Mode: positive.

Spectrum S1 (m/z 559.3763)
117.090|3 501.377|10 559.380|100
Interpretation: Likely formula C28H56O9 ([M+Na]+, ion C28H56NaO9+). This scan alone may not settle the call. (p = 0.88). Retention time: 887 s.
Peaks: 559.380: C28H56NaO9+ precursor; 117.090: C6H13O2+
Chance of each structure for C28H56O9 [M+Na]+: CCCCCCCCCCCCCCOCCOCCOCCOCCOCCOCCOCC(=O)O (0.33); CCCCCCCCCCCCC(C)OCCOCCOCCOCCOCCOCCOCC(=O)O (0.04); none of these (0.63)

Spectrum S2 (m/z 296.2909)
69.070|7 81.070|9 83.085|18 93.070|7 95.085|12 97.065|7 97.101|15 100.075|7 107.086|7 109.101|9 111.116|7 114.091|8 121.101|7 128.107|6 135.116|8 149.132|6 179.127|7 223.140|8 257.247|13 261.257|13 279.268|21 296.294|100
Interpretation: A weak lead: FA 19:1 amide, C19H37NO, [M+H]+. (p = 0.60). Retention time: 949 s.
Peaks: 296.294: C19H38NO+ precursor; 279.268: C19H35O+ (NH3 lost); 261.257: C19H33+ (H2O + NH3 lost); 149.132: C11H17+; 135.116: C10H15+; 128.107: C7H14NO+; 121.101: C9H13+; 114.091: C6H12NO+; 111.116: C8H15+; 109.101: C8H13+; 107.086: C8H11+; 100.075: C5H10NO+; 97.101: C7H13+; 97.065: C6H9O+; 95.085: C7H11+; 93.070: C7H9+; 83.085: C6H11+; 81.070: C6H9+; 69.070: C5H9+

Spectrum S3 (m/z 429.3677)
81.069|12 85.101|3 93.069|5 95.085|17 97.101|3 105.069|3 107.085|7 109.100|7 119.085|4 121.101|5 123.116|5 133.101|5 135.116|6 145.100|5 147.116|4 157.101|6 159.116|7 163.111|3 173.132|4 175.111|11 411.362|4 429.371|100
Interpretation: [M+H]+ of C29H48O2; a weak lead is CCC(CCC(C)C1CCC2C3C(=O)C=C4CC(O)CCC4(C)C3CCC12C)C(C)C or something close to it. Class: Steroids and steroid derivatives. (p = 0.50). Retention time: 1085 s.
Peaks: 429.371: C29H49O2+ precursor; 411.362: C29H47O+ (H2O lost); 175.111: C12H15O+; 173.132: C13H17+; 163.111: C11H15O+; 159.116: C12H15+; 157.101: C12H13+; 147.116: C11H15+; 145.100: C11H13+; 135.116: C10H15+; 133.101: C10H13+; 123.116: C9H15+; 121.101: C9H13+; 119.085: C9H11+; 109.100: C8H13+; 107.085: C8H11+; 105.069: C8H9+; 97.101: C7H13+; 95.085: C7H11+; 93.069: C7H9+; 85.101: C6H13+; 81.069: C6H9+
Chance of each structure for C29H48O2 [M+H]+: CCC(CCC(C)C1CCC2C3C(=O)C=C4CC(O)CCC4(C)C3CCC12C)C(C)C (0.24); 6alpha-hydroxystigmast-4-en-3-one, CCC(CCC(C)C1CCC2C3CC(O)C4=CC(=O)CCC4(C)C3CCC12C)C(C)C (0.10); CCC(CCC(C)C1CCC2C3C(C=O)=C4CC(O)CCC4(C)C3CCC12C)C(C)C (0.05); none of these (0.61)

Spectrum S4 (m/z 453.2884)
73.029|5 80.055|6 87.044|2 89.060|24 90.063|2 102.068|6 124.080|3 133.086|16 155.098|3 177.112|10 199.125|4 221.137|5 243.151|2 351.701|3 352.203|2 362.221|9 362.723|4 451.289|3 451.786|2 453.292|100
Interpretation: By mass alone: 89.060 C4H9O2+, 87.044 C4H7O2+, 73.029 C3H5O2+. No confident formula. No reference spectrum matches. Retention time: 803 s.

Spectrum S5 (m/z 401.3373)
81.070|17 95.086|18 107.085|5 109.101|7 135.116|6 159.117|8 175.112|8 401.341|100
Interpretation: [M+H]+ of C27H44O2; best candidate, uncertain: 7-Oxocholesterol, CC(C)CCCC(C)C1CCC2C3C(=O)C=C4CC(O)CCC4(C)C3CCC12C. Class: Steroids and steroid derivatives. (p = 0.61). Retention time: 1020 s.
Peaks: 401.341: C27H45O2+ precursor; 175.112: C12H15O+; 159.117: C12H15+; 135.116: C10H15+; 109.101: C8H13+; 107.085: C8H11+; 95.086: C7H11+; 81.070: C6H9+
Chance of each structure for C27H44O2 [M+H]+: 7-Oxocholesterol, CC(C)CCCC(C)C1CCC2C3C(=O)C=C4CC(O)CCC4(C)C3CCC12C (0.61); none of these (0.39)

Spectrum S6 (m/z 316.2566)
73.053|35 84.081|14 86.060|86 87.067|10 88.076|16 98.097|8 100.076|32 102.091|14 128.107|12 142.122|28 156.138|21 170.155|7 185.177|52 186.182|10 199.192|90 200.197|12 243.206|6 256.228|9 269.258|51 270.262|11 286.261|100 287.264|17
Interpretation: Likely formula C16H33N3O3 ([M+H]+, ion C16H34N3O3+). (p = 0.86). Retention time: 722 s.
Peaks: 256.228: C15H30NO2+ (CH4N2O lost); 243.206: C13H27N2O2+ (C3H7NO lost); 170.155: C10H20NO+; 156.138: C9H18NO+; 142.122: C8H16NO+; 128.107: C7H14NO+; 102.091: C5H12NO+; 100.076: C5H10NO+; 98.097: C6H12N+; 88.076: C4H10NO+; 86.060: C4H8NO+; 84.081: C5H10N+

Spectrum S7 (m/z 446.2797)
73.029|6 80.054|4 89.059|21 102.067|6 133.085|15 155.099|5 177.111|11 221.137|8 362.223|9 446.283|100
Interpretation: By mass alone: 89.059 C4H9O2+, 73.029 C3H5O2+. No confident formula. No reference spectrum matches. Retention time: 760 s.

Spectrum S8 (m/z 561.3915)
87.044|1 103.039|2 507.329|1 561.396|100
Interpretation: [M+Na]+ of C28H58O9; a weak lead is Octaethylene glycol monododecyl ether, CCCCCCCCCCCCOCCOCCOCCOCCOCCOCCOCCOCCO or something close to it. Class: Organooxygen compounds. Another ion of the same compound would help confirm this. (p = 0.65). Retention time: 774 s.
Peaks: 561.396: C28H58NaO9+ precursor; 103.039: C4H7O3+; 87.044: C4H7O2+

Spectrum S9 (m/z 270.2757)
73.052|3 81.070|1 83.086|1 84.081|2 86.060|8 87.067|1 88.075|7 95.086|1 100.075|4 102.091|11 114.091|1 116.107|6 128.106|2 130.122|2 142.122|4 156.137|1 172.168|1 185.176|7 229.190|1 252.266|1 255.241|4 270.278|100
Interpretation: No confident formula. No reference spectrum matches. Retention time: 899 s.

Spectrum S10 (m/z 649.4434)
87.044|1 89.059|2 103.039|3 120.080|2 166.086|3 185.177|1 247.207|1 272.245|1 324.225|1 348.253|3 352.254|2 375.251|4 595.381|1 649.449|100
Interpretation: By mass alone: 103.039 C4H7O3+, 89.059 C4H9O2+, 87.044 C4H7O2+. No confident formula. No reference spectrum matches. Retention time: 771 s.

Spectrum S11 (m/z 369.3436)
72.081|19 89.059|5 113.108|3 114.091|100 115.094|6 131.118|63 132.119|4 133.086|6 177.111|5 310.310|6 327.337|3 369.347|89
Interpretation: [M+H]+ of C22H44N2O2; a weak lead is CCCCCCCCCCCCCCCC(=O)NCCCCNC(C)=O or something close to it. This structure is predicted, not taken from a compound database. Class: Carboximidic acids and derivatives. (p = 0.79). Retention time: 819 s.
Peaks: 369.347: C22H45N2O2+ precursor; 310.310: C20H40NO+ (C2H5NO lost); 131.118: C6H15N2O+; 114.091: C6H12NO+; 72.081: C4H10N+
Chance of each structure for C22H44N2O2 [M+H]+: CCCCCCCCCCCCCCCC(=O)NCCCCNC(C)=O (in silico) (0.79); none of these (0.21)

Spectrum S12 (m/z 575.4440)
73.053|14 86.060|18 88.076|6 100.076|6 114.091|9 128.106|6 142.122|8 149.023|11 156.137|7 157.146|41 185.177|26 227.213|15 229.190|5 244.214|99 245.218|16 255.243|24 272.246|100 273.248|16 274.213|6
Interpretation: By mass alone: 88.076 C4H10NO+, 86.060 C4H8NO+. No confident formula. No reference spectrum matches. Retention time: 734 s.

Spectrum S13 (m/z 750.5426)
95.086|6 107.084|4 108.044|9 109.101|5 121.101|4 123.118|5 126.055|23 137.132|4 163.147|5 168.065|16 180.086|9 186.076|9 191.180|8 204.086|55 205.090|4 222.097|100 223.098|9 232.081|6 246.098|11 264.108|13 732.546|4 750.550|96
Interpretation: By mass alone: 109.101 C8H13+, 95.086 C7H11+. Ranked ion formulas (unconfirmed): C43H77NO7P+, score 0.33. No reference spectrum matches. Retention time: 969 s.

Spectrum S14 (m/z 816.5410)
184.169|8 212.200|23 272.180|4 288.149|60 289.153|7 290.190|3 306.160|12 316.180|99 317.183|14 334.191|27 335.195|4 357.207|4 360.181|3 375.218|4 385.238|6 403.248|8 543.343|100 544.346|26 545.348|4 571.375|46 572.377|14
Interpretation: Tentative composition C41H80NNaO11P+. Another ion of the same compound would help confirm this. (p = 0.50). Retention time: 959 s.
Peaks: 212.200: C13H26NO+; 184.169: C11H22NO+

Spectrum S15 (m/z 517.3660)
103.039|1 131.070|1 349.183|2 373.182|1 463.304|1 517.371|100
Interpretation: Tentative composition C26H54NaO8+. Another ion of the same compound would help confirm this. (p = 0.59). Retention time: 775 s.
Peaks: 517.371: C26H54NaO8+ precursor; 349.183: C14H30NaO8+; 131.070: C6H11O3+; 103.039: C4H7O3+

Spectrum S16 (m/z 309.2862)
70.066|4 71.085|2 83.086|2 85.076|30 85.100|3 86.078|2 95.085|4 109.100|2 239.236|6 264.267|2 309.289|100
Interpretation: Tentative composition C19H37N2O+. (p = 0.65). Retention time: 1022 s.
Peaks: 309.289: C19H37N2O+ precursor; 264.267: C18H34N+ (CH3NO lost); 239.236: C16H31O+ (C3H6N2 lost); 109.100: C8H13+; 95.085: C7H11+; 85.100: C6H13+; 85.076: C4H9N2+; 83.086: C6H11+; 71.085: C5H11+; 70.066: C4H8N+

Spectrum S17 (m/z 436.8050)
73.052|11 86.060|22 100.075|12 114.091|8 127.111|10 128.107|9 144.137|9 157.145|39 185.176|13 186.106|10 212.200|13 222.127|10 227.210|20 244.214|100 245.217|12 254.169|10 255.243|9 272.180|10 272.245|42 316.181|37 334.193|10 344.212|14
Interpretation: By mass alone: 86.060 C4H8NO+. No confident formula. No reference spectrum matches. Retention time: 1077 s.

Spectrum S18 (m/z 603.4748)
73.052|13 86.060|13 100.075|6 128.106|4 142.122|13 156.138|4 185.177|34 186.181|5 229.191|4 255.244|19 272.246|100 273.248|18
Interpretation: Tentative composition C30H63N6O6+. (p = 0.82). Retention time: 734 s.
Peaks: 255.244: C15H31N2O+; 156.138: C9H18NO+; 142.122: C8H16NO+; 100.075: C5H10NO+; 86.060: C4H8NO+
Chance of each structure for C15H31N3O3 [2M+H]+: CCCCCCCCCC(=O)NCC(C(C)C)[N+]([O-])=NO (in silico) (0.21); none of these (0.79)

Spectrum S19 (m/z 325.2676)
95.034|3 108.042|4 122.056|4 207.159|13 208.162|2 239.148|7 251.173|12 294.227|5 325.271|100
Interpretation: Losses from the precursor: CH5N to 294.227. By mass alone: 95.034 C3H3N4+. No confident formula. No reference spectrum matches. Retention time: 888 s.

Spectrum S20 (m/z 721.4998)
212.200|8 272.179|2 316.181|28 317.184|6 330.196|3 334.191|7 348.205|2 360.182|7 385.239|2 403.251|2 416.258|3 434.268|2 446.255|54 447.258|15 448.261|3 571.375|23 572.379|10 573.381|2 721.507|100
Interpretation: Tentative composition C36H74NaO12+. Another ion of the same compound would help confirm this. Retention time: 861 s.

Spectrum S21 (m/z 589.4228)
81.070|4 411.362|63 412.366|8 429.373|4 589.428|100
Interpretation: Likely formula C30H62O9 ([M+Na]+, ion C30H62NaO9+). Another ion of the same compound would help confirm this. (p = 0.73). Retention time: 873 s.
Peaks: 589.428: C30H62NaO9+ precursor; 81.070: C6H9+

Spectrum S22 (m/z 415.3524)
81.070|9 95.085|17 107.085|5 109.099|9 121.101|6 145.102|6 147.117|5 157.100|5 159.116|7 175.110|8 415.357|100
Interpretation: Likely formula C28H46O2 ([M+H]+, ion C28H47O2+). Class: Steroids and steroid derivatives. (p = 0.90). Retention time: 1048 s.
Peaks: 415.357: C28H47O2+ precursor; 175.110: C12H15O+; 159.116: C12H15+; 157.100: C12H13+; 147.117: C11H15+; 145.102: C11H13+; 121.101: C9H13+; 107.085: C8H11+; 95.085: C7H11+; 81.070: C6H9+
Chance of each structure for C28H46O2 [M+H]+: CC(C)C(C)CCC(C)C1CCC2C3C(C=O)=C4CC(O)CCC4(C)C3CCC12C (0.15); 7-Ketocampesterol, CC(C)C(C)CCC(C)C1CCC2C3C(=O)C=C4CC(O)CCC4(C)C3CCC12C (0.06); CCC(CCCC1CCC2C3C(=O)C=C4CC(O)CCC4(C)C3CCC12C)C(C)C (0.05); CC(C)CCCC(C)C1CCC2C3C(=O)C=C4C(C)(C)OCCC4(C)C3CCC12C (0.04); none of these (0.70)

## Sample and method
Species: Burkholderia
Mass spectrometer: impact
Extract: ethyl acetate
Strain: Burkholderia cenocepacia K56-2
Medium: LB
Time: 48 h
Data set: Burkholderia trimethoprim LB
Tags: Burkholderia, Trimethoprim
